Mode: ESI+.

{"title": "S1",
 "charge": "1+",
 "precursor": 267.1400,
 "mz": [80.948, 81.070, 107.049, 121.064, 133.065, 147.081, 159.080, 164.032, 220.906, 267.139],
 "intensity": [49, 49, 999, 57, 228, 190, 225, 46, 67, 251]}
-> Ion formula probably C18H19O2+. tR 8.5 min.
Ranked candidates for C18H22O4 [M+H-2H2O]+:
  Enterodiol, OCC(Cc1cccc(O)c1)C(CO)Cc1cccc(O)c1 20%
  not listed 80%
Peaks:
  m/z 267.139 precursor
  m/z 159.080 C11H11O+ (C7H8O lost)
  m/z 147.081 C10H11O+ (C8H8O lost)
  m/z 133.065 C9H9O+ (C9H10O lost)
  m/z 121.064 C8H9O+ (C10H10O lost)
  m/z 107.049 C7H7O+ (C11H12O lost)
  m/z 81.070 C6H9+ (C12H10O2 lost)

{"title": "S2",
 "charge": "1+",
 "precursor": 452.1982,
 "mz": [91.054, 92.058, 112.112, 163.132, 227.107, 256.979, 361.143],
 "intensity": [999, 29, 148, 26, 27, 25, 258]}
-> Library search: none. No formula scored well. Fragments with one fitting formula: 112.112 C7H14N+, 91.054 C7H7+. tR 7.1 min.

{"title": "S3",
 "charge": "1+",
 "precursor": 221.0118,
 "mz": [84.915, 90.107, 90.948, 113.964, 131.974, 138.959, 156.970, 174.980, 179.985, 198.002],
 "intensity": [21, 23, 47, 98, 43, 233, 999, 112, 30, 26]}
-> Reads as inorganic or metal-containing ion. tR 9.0 min.

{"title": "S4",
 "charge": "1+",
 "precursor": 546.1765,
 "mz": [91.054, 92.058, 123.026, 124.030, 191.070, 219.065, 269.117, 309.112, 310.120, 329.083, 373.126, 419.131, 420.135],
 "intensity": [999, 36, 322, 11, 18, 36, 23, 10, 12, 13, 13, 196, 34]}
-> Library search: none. No formula scored well. Fragments with one fitting formula: 91.054 C7H7+. tR 7.3 min.

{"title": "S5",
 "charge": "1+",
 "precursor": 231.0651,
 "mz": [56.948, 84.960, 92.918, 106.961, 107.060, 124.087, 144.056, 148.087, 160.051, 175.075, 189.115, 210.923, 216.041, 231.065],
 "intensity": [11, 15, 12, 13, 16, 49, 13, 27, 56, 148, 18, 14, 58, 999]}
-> C13H11O4+; most likely C13H10O4 as [M+H]+. No structure assigned. tR 7.7 min.
Ranked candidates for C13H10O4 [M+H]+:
  Visnagin, COc1c2ccoc2cc2oc(C)cc(=O)c12 26%
  4-methoxy-2-methylfuro[3,2-f]chromen-7-one, COc1cc2oc(=O)ccc2c2cc(C)oc12 13%
  9-methoxy-2-methylfuro[3,2-g]chromen-7-one, COc1c2oc(C)cc2cc2ccc(=O)oc12 9%
  7-methoxy-3-methylfuro[3,2-c]chromen-4-one, COc1ccc2c(c1)oc(=O)c1c(C)coc12 6%
  not listed 46%
Peaks:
  m/z 231.065 precursor
  m/z 216.041 C12H8O4+•
  m/z 175.075 C11H11O2+ (C2O2 lost)
  m/z 160.051 C10H8O2+•

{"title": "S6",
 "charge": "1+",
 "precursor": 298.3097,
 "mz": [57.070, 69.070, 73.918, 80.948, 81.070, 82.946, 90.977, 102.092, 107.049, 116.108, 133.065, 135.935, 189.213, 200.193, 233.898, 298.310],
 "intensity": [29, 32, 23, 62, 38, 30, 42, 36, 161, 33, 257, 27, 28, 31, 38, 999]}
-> C19H40NO+; most likely C19H39NO as [M+H]+. No structure assigned. tR 8.6 min.

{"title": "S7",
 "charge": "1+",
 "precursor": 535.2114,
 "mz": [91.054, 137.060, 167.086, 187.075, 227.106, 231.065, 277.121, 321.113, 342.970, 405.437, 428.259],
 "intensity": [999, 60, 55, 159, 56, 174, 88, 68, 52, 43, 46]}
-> C34H31O6+; most likely C34H30O6 as [M+H]+. No structure assigned. tR 7.7 min.
Ranked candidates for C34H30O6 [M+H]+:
  COc1cc(C2=C3C(=O)OCC3Cc3cc(OC)c(OCc4ccccc4)cc32)ccc1OCc1ccccc1 46%
  not listed 54%
Peaks:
  m/z 321.113 C20H17O4+
  m/z 277.121 C19H17O2+
  m/z 231.065 C13H11O4+
  m/z 227.106 C15H15O2+
  m/z 187.075 C12H11O2+
  m/z 167.086 C13H11+
  m/z 137.060 C8H9O2+
  m/z 91.054 C7H7+

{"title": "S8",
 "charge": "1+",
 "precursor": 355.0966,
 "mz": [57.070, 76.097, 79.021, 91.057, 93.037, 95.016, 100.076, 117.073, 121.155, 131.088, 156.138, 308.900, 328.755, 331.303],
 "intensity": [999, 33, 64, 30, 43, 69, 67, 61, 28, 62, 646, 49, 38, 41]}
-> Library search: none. Formula candidates: C15H19N2O6S+ (72% of fragment height). Fragments with one fitting formula: 100.076 C5H10NO+, 57.070 C4H9+. tR 7.6 min.

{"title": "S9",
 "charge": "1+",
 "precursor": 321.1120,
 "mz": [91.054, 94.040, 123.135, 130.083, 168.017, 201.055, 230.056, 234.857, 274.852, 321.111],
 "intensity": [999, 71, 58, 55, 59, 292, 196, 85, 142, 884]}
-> Ion formula probably C20H17O4+. tR 7.7 min.
Peaks:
  m/z 321.111 precursor
  m/z 201.055 C12H9O3+ (C8H8O lost)
  m/z 91.054 C7H7+

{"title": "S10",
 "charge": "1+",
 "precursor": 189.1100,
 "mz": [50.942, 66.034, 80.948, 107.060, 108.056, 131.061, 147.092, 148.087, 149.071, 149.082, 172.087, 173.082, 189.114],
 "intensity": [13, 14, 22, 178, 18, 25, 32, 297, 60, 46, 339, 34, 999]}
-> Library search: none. No formula scored well. Fragments with one fitting formula: 107.060 C6H7N2+. tR 11.8 min.

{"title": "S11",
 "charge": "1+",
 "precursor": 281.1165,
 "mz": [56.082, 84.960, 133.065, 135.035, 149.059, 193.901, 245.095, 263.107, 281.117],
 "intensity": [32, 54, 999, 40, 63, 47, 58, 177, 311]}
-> Ion formula C18H17O3+; adduct and structure open. Likely class: Furanoid lignans. tR 12.1 min.
Ranked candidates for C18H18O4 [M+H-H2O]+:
  Enterolactone, O=C1OCC(Cc2cccc(O)c2)C1Cc1cccc(O)c1 30%
  not listed 70%
Peaks:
  m/z 281.117 precursor
  m/z 263.107 C18H15O2+ (H2O lost)
  m/z 149.059 C9H9O2+ (C9H8O lost)
  m/z 133.065 C9H9O+ (C9H8O2 lost)

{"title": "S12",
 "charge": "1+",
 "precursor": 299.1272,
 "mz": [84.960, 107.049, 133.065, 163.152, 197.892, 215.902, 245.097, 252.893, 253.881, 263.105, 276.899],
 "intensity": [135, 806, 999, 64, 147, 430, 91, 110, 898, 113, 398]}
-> [M+H]+ of C18H18O4; probably Enterolactone, O=C1OCC(Cc2cccc(O)c2)C1Cc1cccc(O)c1 or a near isomer. Some main peaks are unassigned, so the spectrum may be mixed. tR 12.1 min.

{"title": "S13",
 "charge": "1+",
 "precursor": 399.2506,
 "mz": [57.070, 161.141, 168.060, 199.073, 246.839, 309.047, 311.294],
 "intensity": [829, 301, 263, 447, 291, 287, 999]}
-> Ion formula C18H40O7P+; adduct and structure open. tR 7.5 min.

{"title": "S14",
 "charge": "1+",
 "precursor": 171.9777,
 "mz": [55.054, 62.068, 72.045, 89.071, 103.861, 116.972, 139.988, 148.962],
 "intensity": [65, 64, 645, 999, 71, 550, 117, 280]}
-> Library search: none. No formula scored well. tR 10.2 min.

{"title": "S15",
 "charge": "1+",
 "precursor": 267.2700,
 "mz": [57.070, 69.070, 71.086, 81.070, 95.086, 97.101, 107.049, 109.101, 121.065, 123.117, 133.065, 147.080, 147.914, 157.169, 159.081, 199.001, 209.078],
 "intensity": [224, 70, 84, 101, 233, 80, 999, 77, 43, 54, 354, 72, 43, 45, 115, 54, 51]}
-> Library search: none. No formula scored well. Fragments with one fitting formula: 123.117 C9H15+, 97.101 C7H13+, 95.086 C7H11+, 81.070 C6H9+, 71.086 C5H11+, 69.070 C5H9+, 57.070 C4H9+. tR 8.4 min.

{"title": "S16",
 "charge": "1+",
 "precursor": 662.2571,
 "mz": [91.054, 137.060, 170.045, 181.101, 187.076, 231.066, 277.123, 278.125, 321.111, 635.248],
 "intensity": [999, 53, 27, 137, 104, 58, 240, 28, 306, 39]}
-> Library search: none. Formula candidates: C34H41NNaO11+ (100% of fragment height). Fragments with one fitting formula: 91.054 C7H7+. tR 7.7 min.

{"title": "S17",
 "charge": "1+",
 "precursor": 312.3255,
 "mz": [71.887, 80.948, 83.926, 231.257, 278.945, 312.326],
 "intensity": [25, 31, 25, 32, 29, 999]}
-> Ion formula probably C20H42NO+. A better scan would help confirm this. tR 8.8 min.

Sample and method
Instrument: Q Exactive
Preparation in this study: Bile acid standards analysed by reverse-phase C18 UHPLC on a Thermo Q Exactive in positive electrospray mode with MS/MS; sulfadimethoxine internal standard.
Method: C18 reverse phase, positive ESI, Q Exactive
Run type: standard
Title: ONR Primary Bile acids
